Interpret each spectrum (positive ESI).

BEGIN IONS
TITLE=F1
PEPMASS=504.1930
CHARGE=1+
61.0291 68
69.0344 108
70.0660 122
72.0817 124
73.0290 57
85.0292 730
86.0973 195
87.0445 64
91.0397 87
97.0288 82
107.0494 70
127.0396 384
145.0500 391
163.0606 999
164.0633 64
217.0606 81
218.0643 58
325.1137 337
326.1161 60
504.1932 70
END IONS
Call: Tentative composition C18H34NO15+. (p = 0.79). Retention time: 348 s.
Peaks:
  61.0291 = C2H5O2+
  69.0344 = C4H5O+
  73.0290 = C3H5O2+
  85.0292 = C4H5O2+
  87.0445 = C4H7O2+
  91.0397 = C3H7O3+
  97.0288 = C5H5O2+
  107.0494 = C7H7O+
  127.0396 = C6H7O3+
  145.0500 = C6H9O4+
  163.0606 = C6H11O5+
  504.1932 = C18H34NO15+ (precursor)

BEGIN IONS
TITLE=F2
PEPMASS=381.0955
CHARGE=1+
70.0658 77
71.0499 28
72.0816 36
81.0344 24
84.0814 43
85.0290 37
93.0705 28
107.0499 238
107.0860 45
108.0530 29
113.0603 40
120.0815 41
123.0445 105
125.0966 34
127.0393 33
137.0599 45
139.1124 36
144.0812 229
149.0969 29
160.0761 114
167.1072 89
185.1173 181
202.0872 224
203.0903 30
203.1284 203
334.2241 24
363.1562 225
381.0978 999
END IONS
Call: By mass alone: 149.0969 C10H13O+, 144.0812 C10H10N+, 139.1124 C9H15O+, 127.0393 C6H7O3+, 125.0966 C8H13O+, 123.0445 C7H7O2+, 120.0815 C8H10N+, 113.0603 C6H9O2+, 107.0860 C8H11+, 107.0499 C7H7O+, 93.0705 C7H9+, 85.0290 C4H5O2+, 84.0814 C5H10N+, 81.0344 C5H5O+, 72.0816 C4H10N+, 71.0499 C4H7O+, 70.0658 C4H8N+. Possible markers: 120.0815 (phenylalanine immonium), 84.0814 (lysine or pipecolate immonium), 70.0658 (proline immonium). Retention time: 345 s.

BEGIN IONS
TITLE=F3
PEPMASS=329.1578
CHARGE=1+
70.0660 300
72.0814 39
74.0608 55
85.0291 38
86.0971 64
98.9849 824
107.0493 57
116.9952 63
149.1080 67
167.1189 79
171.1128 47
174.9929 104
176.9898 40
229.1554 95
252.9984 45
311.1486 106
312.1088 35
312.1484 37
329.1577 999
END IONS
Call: Tentative composition C12H21N6O5+. This spectrum alone may not be enough to confirm it. Retention time: 350 s.

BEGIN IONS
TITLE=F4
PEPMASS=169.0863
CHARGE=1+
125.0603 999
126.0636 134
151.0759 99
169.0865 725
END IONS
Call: [M+H]+ of C9H12O3, probably 2-(2-hydroxypropyl)-6-methylpyran-4-one, Cc1cc(=O)cc(CC(C)O)o1. Class: Pyrans. (p = 0.72). Retention time: 348 s.
Peaks:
  125.0603 = C7H9O2+ (loss of C2H4O)
  151.0759 = C9H11O2+ (loss of H2O)
  169.0865 = C9H13O3+ (precursor)
Chance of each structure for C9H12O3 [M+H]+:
  2-(2-hydroxypropyl)-6-methylpyran-4-one, Cc1cc(=O)cc(CC(C)O)o1, p=0.72
  not listed, p=0.28

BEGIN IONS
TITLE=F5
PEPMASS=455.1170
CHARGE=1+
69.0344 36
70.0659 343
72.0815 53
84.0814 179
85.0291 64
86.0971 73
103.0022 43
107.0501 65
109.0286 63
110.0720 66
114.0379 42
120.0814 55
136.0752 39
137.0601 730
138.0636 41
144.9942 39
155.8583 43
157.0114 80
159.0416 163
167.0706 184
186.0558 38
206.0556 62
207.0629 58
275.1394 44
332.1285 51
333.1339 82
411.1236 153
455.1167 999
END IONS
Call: By mass alone: 120.0814 C8H10N+, 110.0720 C5H8N3+, 109.0286 C6H5O2+, 107.0501 C7H7O+, 86.0971 C5H12N+, 85.0291 C4H5O2+, 84.0814 C5H10N+, 72.0815 C4H10N+, 70.0659 C4H8N+. Possible markers: 84.0814 (lysine or pipecolate immonium), 70.0659 (proline immonium). Retention time: 346 s.

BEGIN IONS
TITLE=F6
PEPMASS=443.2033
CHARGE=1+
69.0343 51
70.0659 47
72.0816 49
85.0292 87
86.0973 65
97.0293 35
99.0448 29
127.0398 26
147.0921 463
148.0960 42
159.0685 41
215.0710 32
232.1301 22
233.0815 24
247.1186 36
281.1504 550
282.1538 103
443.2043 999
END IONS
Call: Tentative composition C20H31N2O9+. (p = 0.53). Retention time: 349 s.
Peaks:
  69.0343 = C4H5O+
  70.0659 = C4H8N+
  72.0816 = C4H10N+
  85.0292 = C4H5O2+
  86.0973 = C5H12N+
  97.0293 = C5H5O2+
  99.0448 = C5H7O2+
  127.0398 = C6H7O3+
  147.0921 = C9H11N2+
  215.0710 = C13H11O3+
  233.0815 = C13H13O4+
  247.1186 = C11H19O6+
  281.1504 = C14H21N2O4+
  443.2043 = C20H31N2O9+ (precursor)

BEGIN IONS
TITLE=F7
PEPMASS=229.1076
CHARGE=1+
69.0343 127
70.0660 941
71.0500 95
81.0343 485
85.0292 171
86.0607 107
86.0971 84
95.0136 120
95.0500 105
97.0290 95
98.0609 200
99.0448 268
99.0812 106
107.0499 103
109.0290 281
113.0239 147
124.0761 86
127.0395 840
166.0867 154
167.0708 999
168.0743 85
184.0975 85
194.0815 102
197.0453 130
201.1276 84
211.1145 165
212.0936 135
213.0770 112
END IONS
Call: By mass alone: 127.0395 C6H7O3+, 124.0761 C7H10NO+, 113.0239 C5H5O3+, 109.0290 C6H5O2+, 107.0499 C7H7O+, 99.0812 C6H11O+, 99.0448 C5H7O2+, 98.0609 C5H8NO+, 97.0290 C5H5O2+, 95.0500 C6H7O+, 95.0136 C5H3O2+, 86.0971 C5H12N+, 86.0607 C4H8NO+, 85.0292 C4H5O2+, 81.0343 C5H5O+, 71.0500 C4H7O+, 70.0660 C4H8N+, 69.0343 C4H5O+. Possible markers: 70.0660 (proline immonium). Retention time: 346 s.

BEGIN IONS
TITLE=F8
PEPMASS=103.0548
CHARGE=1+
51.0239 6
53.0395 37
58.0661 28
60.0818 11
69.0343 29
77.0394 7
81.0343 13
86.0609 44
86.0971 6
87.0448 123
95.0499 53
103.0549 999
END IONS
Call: The ion is C8H7+. Possibly formed in the source. Retention time: 345 s.

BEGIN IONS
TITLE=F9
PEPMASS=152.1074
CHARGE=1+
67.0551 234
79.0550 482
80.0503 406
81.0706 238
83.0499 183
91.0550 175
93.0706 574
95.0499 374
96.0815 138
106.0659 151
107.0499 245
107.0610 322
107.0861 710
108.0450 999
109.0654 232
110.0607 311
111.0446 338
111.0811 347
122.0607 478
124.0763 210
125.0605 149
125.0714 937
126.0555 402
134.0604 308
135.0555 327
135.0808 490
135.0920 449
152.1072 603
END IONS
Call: Tentative composition C9H14NO+. (p = 0.82). Retention time: 350 s.
Peaks:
  67.0551 = C5H7+ (loss of C4H7NO)
  79.0550 = C6H7+ (loss of C3H7NO)
  80.0503 = C5H6N+ (loss of C4H8O)
  81.0706 = C6H9+ (loss of C3H5NO)
  83.0499 = C5H7O+ (loss of C4H7N)
  91.0550 = C7H7+ (loss of C2H7NO)
  93.0706 = C7H9+ (loss of C2H5NO)
  95.0499 = C6H7O+ (loss of C3H7N)
  96.0815 = C6H10N+ (loss of C3H4O)
  106.0659 = C7H8N+ (loss of C2H6O)
  107.0499 = C7H7O+ (loss of C2H7N)
  107.0861 = C8H11+ (loss of CH3NO)
  108.0450 = C6H6NO+ (loss of C3H8)
  109.0654 = C7H9O+ (loss of C2H5N)
  110.0607 = C6H8NO+ (loss of C3H6)
  111.0811 = C7H11O+ (loss of C2H3N)
  122.0607 = C7H8NO+ (loss of C2H6)
  124.0763 = C7H10NO+ (loss of C2H4)
  135.0808 = C9H11O+ (loss of NH3)
  152.1072 = C9H14NO+ (precursor)

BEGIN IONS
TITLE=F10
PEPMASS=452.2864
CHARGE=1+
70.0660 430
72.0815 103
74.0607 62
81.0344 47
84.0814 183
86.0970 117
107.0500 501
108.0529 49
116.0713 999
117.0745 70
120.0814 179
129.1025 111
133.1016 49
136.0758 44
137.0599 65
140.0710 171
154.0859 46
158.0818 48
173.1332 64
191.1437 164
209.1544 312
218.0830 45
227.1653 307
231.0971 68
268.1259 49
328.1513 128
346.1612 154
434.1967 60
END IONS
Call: By mass alone: 173.1332 C13H17+, 140.0710 C7H10NO2+, 129.1025 C6H13N2O+, 120.0814 C8H10N+, 116.0713 C5H10NO2+, 107.0500 C7H7O+, 86.0970 C5H12N+, 84.0814 C5H10N+, 74.0607 C3H8NO+, 72.0815 C4H10N+. Possible markers: 120.0814 (phenylalanine immonium), 84.0814 (lysine or pipecolate immonium). Retention time: 349 s.

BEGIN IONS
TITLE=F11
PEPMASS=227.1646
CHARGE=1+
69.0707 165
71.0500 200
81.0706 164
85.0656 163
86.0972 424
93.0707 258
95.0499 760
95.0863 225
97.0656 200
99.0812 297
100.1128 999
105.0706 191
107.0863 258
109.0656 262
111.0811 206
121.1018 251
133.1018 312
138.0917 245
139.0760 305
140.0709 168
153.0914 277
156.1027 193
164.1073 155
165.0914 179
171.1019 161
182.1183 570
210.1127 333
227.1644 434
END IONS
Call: Losses from the precursor: C4H8 to 171.1019. By mass alone: 156.1027 C8H14NO2+, 139.0760 C8H11O2+, 121.1018 C9H13+, 111.0811 C7H11O+, 109.0656 C7H9O+, 107.0863 C8H11+, 99.0812 C6H11O+, 97.0656 C6H9O+, 95.0863 C7H11+, 95.0499 C6H7O+, 93.0707 C7H9+, 85.0656 C5H9O+, 81.0706 C6H9+, 69.0707 C5H9+. Retention time: 348 s.

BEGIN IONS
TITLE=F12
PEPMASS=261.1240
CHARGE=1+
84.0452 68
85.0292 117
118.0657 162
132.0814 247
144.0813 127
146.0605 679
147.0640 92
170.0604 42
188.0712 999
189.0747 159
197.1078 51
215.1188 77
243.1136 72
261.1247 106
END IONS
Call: Tentatively 3-(1H-indol-3-yl)-2-(2-oxopropylamino)propanoic acid, CC(=O)CNC(Cc1c[nH]c2ccccc12)C(=O)O or a related isomer (C14H16N2O3, [M+H]+). Class: Indoles and derivatives. (p = 0.52). Retention time: 348 s.
Peaks:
  84.0452 = C4H6NO+
  85.0292 = C4H5O2+
  118.0657 = C8H8N+
  132.0814 = C9H10N+
  144.0813 = C10H10N+
  146.0605 = C9H8NO+
  170.0604 = C11H8NO+ (loss of C3H9NO2)
  188.0712 = C11H10NO2+ (loss of C3H7NO)
  197.1078 = C13H13N2+ (loss of CH2O2 + H2O)
  215.1188 = C13H15N2O+ (loss of CH2O2)
  243.1136 = C14H15N2O2+ (loss of H2O)
  261.1247 = C14H17N2O3+ (precursor)
Chance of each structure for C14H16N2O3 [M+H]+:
  3-(1H-indol-3-yl)-2-(2-oxopropylamino)propanoic acid, CC(=O)CNC(Cc1c[nH]c2ccccc12)C(=O)O, p=0.44
  CC(C=O)NC(Cc1c[nH]c2ccccc12)C(=O)O, p=0.04
  not listed, p=0.52

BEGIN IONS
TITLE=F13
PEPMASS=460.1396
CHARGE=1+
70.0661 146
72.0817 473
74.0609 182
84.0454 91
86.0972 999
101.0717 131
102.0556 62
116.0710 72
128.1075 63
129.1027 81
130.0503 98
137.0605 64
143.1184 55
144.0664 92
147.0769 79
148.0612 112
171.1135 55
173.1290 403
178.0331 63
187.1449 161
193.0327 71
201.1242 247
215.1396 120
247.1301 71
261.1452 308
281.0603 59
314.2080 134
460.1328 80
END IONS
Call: By mass alone: 173.1290 C8H17N2O2+, 171.1135 C8H15N2O2+, 148.0612 C5H10NO4+, 147.0769 C5H11N2O3+, 144.0664 C6H10NO3+, 143.1184 C7H15N2O+, 137.0605 C8H9O2+, 130.0503 C5H8NO3+, 129.1027 C6H13N2O+, 128.1075 C7H14NO+, 116.0710 C5H10NO2+, 102.0556 C4H8NO2+, 101.0717 C4H9N2O+, 86.0972 C5H12N+, 74.0609 C3H8NO+. Possible markers: 86.0972 (leucine or isoleucine immonium). Retention time: 346 s.

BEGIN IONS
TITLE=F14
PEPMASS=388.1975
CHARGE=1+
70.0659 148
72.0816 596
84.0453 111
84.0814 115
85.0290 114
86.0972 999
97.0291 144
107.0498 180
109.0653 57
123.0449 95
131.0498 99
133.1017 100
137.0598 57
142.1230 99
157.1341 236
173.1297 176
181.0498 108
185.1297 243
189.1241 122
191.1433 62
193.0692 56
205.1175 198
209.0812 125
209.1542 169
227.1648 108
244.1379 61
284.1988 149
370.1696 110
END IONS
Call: Tentative composition C18H30NO8+. (p = 0.79). Retention time: 346 s.
Peaks:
  85.0290 = C4H5O2+
  97.0291 = C5H5O2+
  107.0498 = C7H7O+
  109.0653 = C7H9O+
  123.0449 = C7H7O2+
  131.0498 = C9H7O+
  133.1017 = C10H13+
  137.0598 = C8H9O2+
  181.0498 = C9H9O4+
  191.1433 = C13H19O+
  209.0812 = C11H13O4+
  209.1542 = C13H21O2+
  227.1648 = C13H23O3+

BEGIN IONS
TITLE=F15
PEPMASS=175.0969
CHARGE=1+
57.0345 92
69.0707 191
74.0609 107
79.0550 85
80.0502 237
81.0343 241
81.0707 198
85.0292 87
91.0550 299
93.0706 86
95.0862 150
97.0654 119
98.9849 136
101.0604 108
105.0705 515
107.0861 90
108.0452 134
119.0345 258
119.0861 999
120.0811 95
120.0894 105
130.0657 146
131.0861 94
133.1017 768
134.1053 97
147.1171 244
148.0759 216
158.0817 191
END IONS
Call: C8H15O4+; most likely C8H14O4 as [M+H]+. No structure assigned. Retention time: 347 s.

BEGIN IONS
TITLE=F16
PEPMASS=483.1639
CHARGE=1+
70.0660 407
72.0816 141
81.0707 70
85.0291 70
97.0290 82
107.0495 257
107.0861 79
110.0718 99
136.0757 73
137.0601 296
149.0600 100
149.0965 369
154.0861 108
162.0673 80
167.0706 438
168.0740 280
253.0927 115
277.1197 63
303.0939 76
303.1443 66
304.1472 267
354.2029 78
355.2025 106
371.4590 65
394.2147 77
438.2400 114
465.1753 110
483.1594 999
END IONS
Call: By mass alone: 149.0965 C10H13O+, 110.0718 C5H8N3+, 107.0861 C8H11+, 107.0495 C7H7O+, 97.0290 C5H5O2+, 85.0291 C4H5O2+, 81.0707 C6H9+, 72.0816 C4H10N+. Possible markers: 110.0718 (histidine immonium). Retention time: 350 s.

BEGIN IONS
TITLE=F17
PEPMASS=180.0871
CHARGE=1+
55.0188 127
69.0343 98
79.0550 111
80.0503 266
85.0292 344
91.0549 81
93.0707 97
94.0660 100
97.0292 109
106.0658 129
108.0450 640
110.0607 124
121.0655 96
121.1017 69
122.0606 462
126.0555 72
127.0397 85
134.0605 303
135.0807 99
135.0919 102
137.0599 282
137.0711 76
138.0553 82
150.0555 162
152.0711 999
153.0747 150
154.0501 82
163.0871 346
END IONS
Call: Tentative composition C6H14NO5+. Much of the strong signal is not assigned to this ion. Retention time: 349 s.

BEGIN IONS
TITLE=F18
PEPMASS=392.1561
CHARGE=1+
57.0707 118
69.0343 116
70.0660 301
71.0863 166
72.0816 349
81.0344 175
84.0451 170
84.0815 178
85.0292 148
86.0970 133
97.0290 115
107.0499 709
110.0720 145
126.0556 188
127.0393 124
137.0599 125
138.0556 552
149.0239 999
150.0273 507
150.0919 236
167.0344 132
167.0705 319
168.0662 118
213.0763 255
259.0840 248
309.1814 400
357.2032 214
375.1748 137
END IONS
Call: C16H26NO10+; most likely C16H25NO10 as [M+H]+. No structure assigned. (p = 0.81). Retention time: 349 s.
Peaks:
  57.0707 = C4H9+
  69.0343 = C4H5O+
  70.0660 = C4H8N+
  71.0863 = C5H11+
  72.0816 = C4H10N+
  81.0344 = C5H5O+
  84.0451 = C4H6NO+
  84.0815 = C5H10N+
  85.0292 = C4H5O2+
  86.0970 = C5H12N+
  97.0290 = C5H5O2+
  107.0499 = C7H7O+
  126.0556 = C6H8NO2+
  127.0393 = C6H7O3+
  137.0599 = C8H9O2+
  138.0556 = C7H8NO2+
  149.0239 = C8H5O3+
  150.0919 = C9H12NO+
  167.0344 = C8H7O4+
  167.0705 = C9H11O3+
  168.0662 = C8H10NO3+
  213.0763 = C10H13O5+

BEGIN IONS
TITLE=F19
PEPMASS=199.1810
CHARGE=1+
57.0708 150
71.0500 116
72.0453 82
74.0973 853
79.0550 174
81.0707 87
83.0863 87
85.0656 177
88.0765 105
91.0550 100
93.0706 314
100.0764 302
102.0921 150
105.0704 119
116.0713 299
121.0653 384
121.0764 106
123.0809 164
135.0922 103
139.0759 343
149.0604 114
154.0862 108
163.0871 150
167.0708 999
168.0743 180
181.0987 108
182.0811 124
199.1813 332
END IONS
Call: The ion is C11H23N2O+. A better scan would help confirm this. Retention time: 348 s.

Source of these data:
Organism: Cyrtopodium glutiniferum
Mass spectrometer: Q Exactive Plus
Preparation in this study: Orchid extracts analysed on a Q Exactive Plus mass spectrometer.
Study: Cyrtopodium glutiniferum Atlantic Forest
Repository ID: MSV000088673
